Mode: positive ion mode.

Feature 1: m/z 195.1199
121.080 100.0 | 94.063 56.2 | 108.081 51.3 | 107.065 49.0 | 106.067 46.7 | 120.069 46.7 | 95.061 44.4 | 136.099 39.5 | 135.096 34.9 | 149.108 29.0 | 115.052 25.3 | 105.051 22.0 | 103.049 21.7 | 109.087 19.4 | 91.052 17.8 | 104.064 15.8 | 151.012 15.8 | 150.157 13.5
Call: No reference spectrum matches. No formula scored well. Observed at 9.0 min.

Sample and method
Species: Micromonospora craterilacus
Mass spectrometer: micrOTOF-Q II
Preparation in this study: Cultivation in A1 liquid medium, ethyl acetate extraction, LC-MS on micrOTOF-Q II.
Run details: medium: A1 liquid medium; material: culture extract; extract: ethyl acetate
Dataset: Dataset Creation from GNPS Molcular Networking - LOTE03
